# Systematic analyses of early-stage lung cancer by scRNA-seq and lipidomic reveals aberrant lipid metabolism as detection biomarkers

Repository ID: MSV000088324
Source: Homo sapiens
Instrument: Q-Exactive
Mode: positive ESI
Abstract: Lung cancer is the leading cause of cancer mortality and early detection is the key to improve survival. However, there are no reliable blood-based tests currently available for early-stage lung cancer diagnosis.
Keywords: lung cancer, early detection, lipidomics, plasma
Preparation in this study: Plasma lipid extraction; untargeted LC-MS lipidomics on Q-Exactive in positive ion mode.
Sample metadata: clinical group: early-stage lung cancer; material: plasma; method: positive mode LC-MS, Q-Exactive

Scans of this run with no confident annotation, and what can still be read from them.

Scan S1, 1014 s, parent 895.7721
895.7751 999 precursor
88.1129 294
95.0863 140 C7H11+
67.0551 78 C5H7+
81.0708 70 C6H9+
109.1020 70 C8H13+
591.5382 69
69.0707 63 C5H9+
97.1020 61 C7H13+
83.0865 39 C6H11+
Identity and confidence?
Best ion formula, uncertain: C56H104NaO6+. Class: Glycerolipids.

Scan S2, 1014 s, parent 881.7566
881.7593 999 precursor
95.0863 103 C7H11+
67.0551 88 C5H7+
81.0709 76 C6H9+
71.0864 62 C5H11+
91.9320 60
83.0864 56 C6H11+
577.5239 52 C37H69O4+
69.0707 51 C5H9+
109.1020 50 C8H13+
Annotation?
Ion C55H102NaO6+, likely [M+Na]+ of C55H102O6; structure open. Class: Glycerolipids.

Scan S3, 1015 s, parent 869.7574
869.7585 999 precursor
91.9321 205
95.0863 139 C7H11+
81.0707 103 C6H9+
264.2697 95
565.5195 46
69.0707 44 C5H9+
83.0863 43 C6H11+
109.1020 42 C8H13+
71.0864 42 C5H11+
What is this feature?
Ion formula C54H102NaO6+; adduct and structure open. Class: Glycerolipids. This ion alone may not settle the call.

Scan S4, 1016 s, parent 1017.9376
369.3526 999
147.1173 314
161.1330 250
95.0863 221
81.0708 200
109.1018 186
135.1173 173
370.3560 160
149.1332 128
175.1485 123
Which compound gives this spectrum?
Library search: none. Formula: undetermined. Small ions: 161.1330 C12H17+, 149.1332 C11H17+, 147.1173 C11H15+, 135.1173 C10H15+, 109.1018 C8H13+, 95.0863 C7H11+, 81.0708 C6H9+.

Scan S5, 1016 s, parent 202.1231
202.1232 999 precursor
174.0919 429 C11H12NO+ loss of C2H4
175.0953 41
173.0839 13
145.0891 12
107.0863 11
102.0924 10
Annotation?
Tentatively 6-ethoxy-2,4-dimethylquinoline, CCOc1ccc2nc(C)cc(C)c2c1 (C13H15NO, [M+H]+).
Possible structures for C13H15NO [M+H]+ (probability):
6-ethoxy-2,4-dimethylquinoline, CCOc1ccc2nc(C)cc(C)c2c1 (66%)
something else (34%)

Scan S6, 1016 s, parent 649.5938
81.0707 999 C6H9+
649.5941 634 precursor
95.0863 472 C7H11+
361.3111 421 C24H41O2+
93.0707 310 C7H9+
109.1019 287 C8H13+
369.3527 271 C27H45+
373.3094 221
91.9322 209
107.0864 206 C8H11+
Which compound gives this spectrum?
A weak lead: CE 18:2, C45H76O2, [M+H]+.

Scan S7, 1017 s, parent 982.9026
681.6039 999 C42H81O6+
341.3060 761 C21H41O3+
607.5666 533 C39H75O4+
95.0862 445 C7H11+
71.0864 445 C5H11+
81.0706 300 C6H9+
682.6033 299 C41H80NO6+
85.1021 265 C6H13+
947.8629 264
109.1017 250 C8H13+
Annotation?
Best ion formula, uncertain: C60H120NO8+. Class: Glycerolipids.

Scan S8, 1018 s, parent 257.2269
198.1859 999
257.2270 779 precursor
161.1326 242 C12H17+ loss of C7H12
147.1172 236 C11H15+ loss of C8H14
95.0864 203 C7H11+ loss of C12H18
135.1171 200 C10H15+ loss of C9H14
109.1017 190 C8H13+ loss of C11H16
81.0707 187 C6H9+ loss of C13H20
175.1489 180 C13H19+ loss of C6H10
149.1331 141 C11H17+ loss of C8H12
Annotation?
Ion formula C19H29+; adduct and structure open.
Possible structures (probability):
CC12C=CCC1C1CC=C3CCCCC3(C)C1CC2 as [M+H]+ (21%)
Androstenol, CC12C=CCC1C1CCC3CC(O)CCC3(C)C1CC2 as [M+H-H2O]+ (7%)
Androstane-3,17-diol, CC12CCC3C(CCC4CC(O)CCC43C)C1CCC2O as [M+H-2H2O]+ (6%)
CC12CCCC=C1CCC1C2CCC2(C)C(O)CCC12 as [M+H-H2O]+ (4%)
something else (62%)

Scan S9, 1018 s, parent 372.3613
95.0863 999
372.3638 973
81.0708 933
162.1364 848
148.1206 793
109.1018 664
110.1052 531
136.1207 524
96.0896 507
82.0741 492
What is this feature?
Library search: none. Formula: undetermined. Small ions: 109.1018 C8H13+, 95.0863 C7H11+, 81.0708 C6H9+.

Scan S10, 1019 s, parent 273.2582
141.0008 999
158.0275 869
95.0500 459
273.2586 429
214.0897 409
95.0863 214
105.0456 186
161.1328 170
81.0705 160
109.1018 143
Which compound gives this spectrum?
Best ion formula, uncertain: C20H33+. Much of the strong signal is not assigned to this ion.

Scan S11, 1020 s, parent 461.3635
149.0239 999 C8H5O3+
85.1020 970 C6H13+
71.0864 890 C5H11+
57.0708 763 C4H9+
59.0613 556
99.1173 163 C7H15+
90.9771 80
150.0268 53
104.9929 52
88.1128 45
Annotation?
Tentatively CC(C)CCCCCCCCOC(=O)c1ccccc1C(=O)OCCCCCCCC(C)C or a related isomer (C29H48O4, [M+H]+).
Possible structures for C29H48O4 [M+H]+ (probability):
CC(C)CCCCCCCCOC(=O)c1ccccc1C(=O)OCCCCCCCC(C)C (8%)
1-O-decyl 2-O-undecyl benzene-1,2-dicarboxylate, CCCCCCCCCCCOC(=O)c1ccccc1C(=O)OCCCCCCCCCC (8%)
CC(C)CCCCCCCCCCOC(=O)c1ccccc1C(=O)OCCCCCC(C)C (5%)
1-O-decyl 2-O-(9-methyldecyl) benzene-1,2-dicarboxylate, CCCCCCCCCCOC(=O)c1ccccc1C(=O)OCCCCCCCCC(C)C (4%)
2-O-(8-methylnonyl) 1-O-undecyl benzene-1,2-dicarboxylate, CCCCCCCCCCCOC(=O)c1ccccc1C(=O)OCCCCCCCC(C)C (3%)
something else (72%)

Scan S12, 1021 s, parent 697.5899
697.5906 999 precursor
329.2463 145 C20H34NaO2+
91.9287 60
95.0863 37 C7H11+
147.1172 35 C11H15+
91.9350 20
81.0708 18 C6H9+
330.2499 14
135.1172 14 C10H15+
161.1328 12 C12H17+
Annotation?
Ion C47H78NaO2+, likely [M+Na]+ of C47H78O2; structure open. Class: Steroids and steroid derivatives.

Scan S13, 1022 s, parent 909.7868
909.7906 999 precursor
81.0707 109 C6H9+
95.0863 97 C7H11+
69.0708 91 C5H9+
109.1016 66 C8H13+
83.0864 65 C6H11+
97.1019 64 C7H13+
627.5358 60
605.5568 59 C39H73O4+
71.0863 58 C5H11+
What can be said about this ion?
Best ion formula, uncertain: C57H106NaO6+.

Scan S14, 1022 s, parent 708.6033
367.3370 999 C27H43+
399.3631 834
403.3138 827
159.1173 587 C12H15+
95.0864 406 C7H11+
655.6056 352
81.0707 331 C6H9+
105.0705 273 C8H9+
59.0614 248
368.3408 223
What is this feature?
Best ion formula, uncertain: C44H83ClNO3+.

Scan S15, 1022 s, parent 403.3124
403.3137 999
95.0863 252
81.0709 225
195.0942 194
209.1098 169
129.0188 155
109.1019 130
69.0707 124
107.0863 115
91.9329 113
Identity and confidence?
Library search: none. Formula candidates: C27H44Cl+ (85% of fragment height). Small ions: 109.1019 C8H13+, 107.0863 C8H11+, 95.0863 C7H11+, 81.0709 C6H9+, 69.0707 C5H9+.

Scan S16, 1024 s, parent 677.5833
399.3634 999
677.5864 927 precursor
400.3672 213
159.1173 129 C12H15+
95.0858 87 C7H11+
81.0706 57 C6H9+
367.3364 50
109.1018 46 C8H13+
279.2302 42 C16H32NaO2+
91.9305 40
Annotation?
Best ion formula, uncertain: C44H78NaO3+.

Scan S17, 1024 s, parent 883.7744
883.7746 999 precursor
95.0863 111 C7H11+
81.0707 89 C6H9+
71.0864 76 C5H11+
83.0865 74 C6H11+
85.1019 65 C6H13+
69.0708 60 C5H9+
605.5517 59
67.0552 55 C5H7+
109.1018 53 C8H13+
Identity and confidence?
Ion C55H104NaO6+, likely [M+Na]+ of C55H104O6; structure open. Class: Glycerolipids.

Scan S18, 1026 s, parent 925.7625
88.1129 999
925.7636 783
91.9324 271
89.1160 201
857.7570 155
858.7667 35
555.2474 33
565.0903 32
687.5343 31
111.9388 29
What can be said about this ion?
Best ion formula, uncertain: C57H106KO6+. This ion alone may not settle the call. Much of the strong signal is not assigned to this ion.

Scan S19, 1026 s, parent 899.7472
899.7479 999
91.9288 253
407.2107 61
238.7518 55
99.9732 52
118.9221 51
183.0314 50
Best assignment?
Best ion formula, uncertain: C55H104KO6+. This ion alone may not settle the call.

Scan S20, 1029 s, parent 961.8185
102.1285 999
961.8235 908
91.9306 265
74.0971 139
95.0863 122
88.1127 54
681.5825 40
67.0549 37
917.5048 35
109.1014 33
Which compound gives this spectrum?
Best ion formula, uncertain: C61H110NaO6+. This ion alone may not settle the call. Much of the strong signal is not assigned to this ion.

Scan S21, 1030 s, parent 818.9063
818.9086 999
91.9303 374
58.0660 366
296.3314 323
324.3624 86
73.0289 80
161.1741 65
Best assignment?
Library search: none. Formula: undetermined. Small ions: 73.0289 C3H5O2+, 58.0660 C3H8N+.

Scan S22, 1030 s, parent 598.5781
88.1129 999
102.1285 401
73.0291 140 C3H5O2+
89.0604 44
59.0611 38
91.9319 34
133.0860 32
64.9782 29
200.9525 29
90.9771 28
Best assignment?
Best ion formula, uncertain: C37H76NO4+.

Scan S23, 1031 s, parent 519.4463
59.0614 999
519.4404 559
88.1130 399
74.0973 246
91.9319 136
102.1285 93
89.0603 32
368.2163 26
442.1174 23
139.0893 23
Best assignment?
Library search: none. Formula: undetermined. Small ions: 102.1285 C6H16N+, 88.1130 C5H14N+, 74.0973 C4H12N+, 59.0614 C2H7N2+.

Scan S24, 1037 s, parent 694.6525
397.3842 999 C29H49+
369.3525 475 C27H45+
161.1327 401 C12H17+
95.0862 334 C7H11+
147.1175 308 C11H15+
59.0613 253
109.1017 230 C8H13+
135.1175 213 C10H15+
398.3872 211
175.1486 196 C13H19+
What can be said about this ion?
Likely the lipid CE 20:2 (C47H80O2, [M+NH4]+).

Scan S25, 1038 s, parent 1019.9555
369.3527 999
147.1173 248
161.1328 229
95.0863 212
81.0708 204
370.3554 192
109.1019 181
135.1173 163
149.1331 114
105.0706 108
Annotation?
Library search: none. Formula: undetermined. Small ions: 161.1328 C12H17+, 149.1331 C11H17+, 147.1173 C11H15+, 135.1173 C10H15+, 109.1019 C8H13+, 105.0706 C8H9+, 95.0863 C7H11+, 81.0708 C6H9+.

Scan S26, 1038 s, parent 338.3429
338.3424 999 precursor
59.0614 658
83.0863 510 C6H11+
60.0818 442 C3H10N+
69.0707 412 C5H9+
97.1020 390 C7H13+
95.0864 272 C7H11+
57.0709 250 C4H9+
71.0865 236 C5H11+
81.0708 233 C6H9+
Which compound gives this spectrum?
Ion C22H44NO+, likely [M+H]+ of C22H43NO; structure open.

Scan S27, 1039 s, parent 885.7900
885.7906 999 precursor
91.9308 168
71.0865 124 C5H11+
95.0863 112 C7H11+
85.1020 103 C6H13+
579.5365 93
81.0707 90 C6H9+
601.5222 79 C37H70NaO4+
109.1021 78 C8H13+
580.5436 39
Best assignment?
Ion formula C55H106NaO6+; adduct and structure open. Class: Glycerolipids.

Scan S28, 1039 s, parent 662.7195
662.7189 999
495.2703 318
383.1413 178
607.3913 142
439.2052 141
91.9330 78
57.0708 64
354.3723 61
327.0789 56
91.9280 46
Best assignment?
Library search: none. Formula: undetermined. Small ions: 57.0708 C4H9+.

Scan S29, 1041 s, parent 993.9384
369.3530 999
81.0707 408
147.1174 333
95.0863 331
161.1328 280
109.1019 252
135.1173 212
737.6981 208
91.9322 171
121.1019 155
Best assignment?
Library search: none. Formula: undetermined. Small ions: 161.1328 C12H17+, 147.1174 C11H15+, 135.1173 C10H15+, 121.1019 C9H13+, 109.1019 C8H13+, 95.0863 C7H11+, 81.0707 C6H9+.

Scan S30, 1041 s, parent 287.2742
287.2747 999 precursor
113.0604 546
95.0861 461 C7H11+ loss of C14H24
133.1016 326 C10H13+ loss of C11H22
175.1487 231 C13H19+ loss of C8H16
109.1016 227 C8H13+ loss of C13H22
81.0708 222 C6H9+
105.0708 215 C8H9+ loss of C13H26
59.0612 140
135.1172 138 C10H15+ loss of C11H20
Identity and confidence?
Ion formula C21H35+; adduct and structure open.
